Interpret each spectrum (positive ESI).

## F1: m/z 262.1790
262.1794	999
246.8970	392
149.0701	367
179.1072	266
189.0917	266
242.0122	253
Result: Tentative composition C16H24NO2+. A better scan would help confirm this. It comes off at 11.3 min.

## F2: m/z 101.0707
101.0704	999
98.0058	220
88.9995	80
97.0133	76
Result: Tentative composition C4H9N2O+. A better scan would help confirm this. It comes off at 11.6 min.

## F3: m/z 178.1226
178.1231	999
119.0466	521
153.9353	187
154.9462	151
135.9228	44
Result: Tentative composition C11H16NO+. It comes off at 11.6 min.

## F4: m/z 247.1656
124.0873	999	C6H10N3+
247.1653	308	C12H19N6+ precursor
125.0887	123
155.9572	57
197.0083	55
202.0061	52
183.9697	47
206.1132	47
117.9591	44
Result: Tentative composition C12H19N6+. A better scan would help confirm this. It comes off at 11.7 min.

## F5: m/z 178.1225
178.1208	999	C11H16NO+ precursor
119.0511	137
122.0588	117	C7H8NO+ loss of C4H8
91.0530	74	C7H7+ loss of C4H9NO
134.0951	37	C9H12N+ loss of C2H4O
Result: Likely formula C11H15NO ([M+H]+, ion C11H16NO+). It comes off at 11.6 min.
Chance of each structure for C11H17NO2 [M+H-H2O]+: 4-[1-hydroxy-2-(propylamino)ethyl]phenol, CCCNCC(O)c1ccc(O)cc1: 0.18 | none of these: 0.82

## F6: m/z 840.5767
655.5673	999	C43H75O4+
653.5512	532	C43H73O4+
184.0732	531	C5H15NO4P+
652.5374	451
656.5732	404
651.5323	324
840.5693	187	C46H83NO10P+ precursor
654.5497	179
837.5500	153
838.6356	150
838.5714	105
657.5778	97
341.3087	84
203.1792	71	C15H23+
402.2999	61	C25H40NO3+
399.2778	53
836.5580	52
95.0830	51
185.0754	51
658.5720	51	C42H76NO4+
785.5880	48
784.5752	45
Result: Probably PS 40:4, C46H82NO10P, as [M+H]+. It comes off at 11.1 min.

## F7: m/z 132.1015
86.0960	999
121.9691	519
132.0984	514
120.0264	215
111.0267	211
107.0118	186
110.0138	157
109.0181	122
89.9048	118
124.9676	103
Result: Precursor loses CH2O2 to 86.0960. No confident formula. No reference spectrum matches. It comes off at 11.4 min.

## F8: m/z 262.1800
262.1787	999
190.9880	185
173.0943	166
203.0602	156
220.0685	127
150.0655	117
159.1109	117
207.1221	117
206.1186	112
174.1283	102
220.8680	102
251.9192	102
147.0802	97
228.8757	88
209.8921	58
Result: Tentative composition C16H24NO2+. It comes off at 11.3 min.

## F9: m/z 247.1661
124.0867	999	C6H10N3+
148.0864	139	C8H10N3+ loss of C4H9N3
206.1392	94	C10H16N5+ loss of C2H3N
125.0817	85	C5H9N4+
149.1629	79
107.9666	77
193.1150	68
205.1109	60
188.9945	43
229.0726	43
Result: Tentative composition C12H19N6+. A better scan would help confirm this. It comes off at 11.1 min.

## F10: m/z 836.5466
651.5374	999
655.5674	778	C43H75O4+
836.5399	493	C46H79NO10P+ precursor
652.5375	440
653.5471	422	C43H73O4+
184.0732	286	C5H15NO4P+
834.5367	261
656.5724	260
651.3835	122	C35H58NO8P+•
207.9995	119	C5H7NO6P+
654.5400	104
146.9800	92
649.5092	91
201.1633	88	C15H21+
784.5933	85
163.1111	79	C11H15O+
87.0459	72
778.5763	67
208.9994	62	C9H6O4P+
667.3103	60
123.1206	59
133.1023	57
Result: Tentative composition C46H79NO10P+. It comes off at 11.3 min.

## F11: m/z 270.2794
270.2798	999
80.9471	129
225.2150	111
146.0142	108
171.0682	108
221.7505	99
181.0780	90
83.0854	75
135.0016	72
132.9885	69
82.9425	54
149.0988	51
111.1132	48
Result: Tentative composition C17H36NO+. A better scan would help confirm this. It comes off at 11.8 min.

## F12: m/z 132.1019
132.1006	999	C6H14NO2+ precursor
86.0970	716	C5H12N+ loss of CH2O2
120.0252	144
106.0170	125
98.0088	114
111.0232	106
121.9661	68
118.9668	38
Result: Likely formula C6H13NO2 ([M+H]+, ion C6H14NO2+). A better scan would help confirm this. It comes off at 11.4 min.
Chance of each structure for C6H13NO2 [M+H]+: Leucine, CC(C)CC(N)C(=O)O: 0.16 | Isoleucine, CCC(C)C(N)C(=O)O: 0.03 | none of these: 0.81

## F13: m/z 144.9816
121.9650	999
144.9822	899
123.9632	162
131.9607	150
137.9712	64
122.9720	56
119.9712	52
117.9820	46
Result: Reads as inorganic or metal-containing ion. It comes off at 11.3 min.

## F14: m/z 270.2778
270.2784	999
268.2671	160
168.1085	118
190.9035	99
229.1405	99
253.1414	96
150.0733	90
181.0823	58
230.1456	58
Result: Tentative composition C17H36NO+. A better scan would help confirm this. It comes off at 11.3 min.

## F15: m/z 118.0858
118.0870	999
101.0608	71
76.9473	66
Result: Tentative composition C5H12NO2+. A better scan would help confirm this. It comes off at 11.3 min.

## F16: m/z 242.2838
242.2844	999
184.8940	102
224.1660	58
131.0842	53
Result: Tentative composition C16H36N+. It comes off at 11.2 min.

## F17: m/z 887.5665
627.5380	999
628.5363	610
625.5212	396	C41H69O4+
305.9808	283
626.5189	273
884.5097	203
339.2867	194	C21H39O3+
341.3024	167	C21H41O3+
629.5333	152	C37H73O7+
885.5354	142
203.1803	122
797.4970	100
603.2673	82
307.9786	81
703.5596	79	C40H80O7P+
342.3086	77
175.1431	70
208.0018	68
480.3477	68
883.4810	63
413.1957	61	C24H29O6+
629.5913	59
Result: Tentative composition C47H84O13P+. It comes off at 11.5 min.

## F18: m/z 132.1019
132.1006	999	C6H14NO2+ precursor
86.0955	737	C5H12N+ loss of CH2O2
121.9645	201
106.0155	99
97.0043	89
109.0202	86
115.9618	70
120.0204	51
Result: [M+H]+ of C6H13NO2; a weak lead is Leucine, CC(C)CC(N)C(=O)O or something close to it. It comes off at 11.4 min.
Chance of each structure for C6H13NO2 [M+H]+: Leucine, CC(C)CC(N)C(=O)O: 0.50 | Isoleucine, CCC(C)C(N)C(=O)O: 0.06 | none of these: 0.44

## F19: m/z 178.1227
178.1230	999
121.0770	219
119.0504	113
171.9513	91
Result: Tentative composition C11H16NO+. A better scan would help confirm this. It comes off at 11.6 min.

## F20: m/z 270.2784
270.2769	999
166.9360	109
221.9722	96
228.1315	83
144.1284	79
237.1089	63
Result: Tentative composition C17H36NO+. It comes off at 11.8 min.

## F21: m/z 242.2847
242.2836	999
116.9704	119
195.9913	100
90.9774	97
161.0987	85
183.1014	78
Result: Tentative composition C16H36N+. A better scan would help confirm this. It comes off at 11.7 min.

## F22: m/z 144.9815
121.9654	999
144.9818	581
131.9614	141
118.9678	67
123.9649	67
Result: Reads as inorganic or metal-containing ion. A better scan would help confirm this. It comes off at 11.3 min.

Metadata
Mass spectrometer: maXis
Run type: blank
Dataset: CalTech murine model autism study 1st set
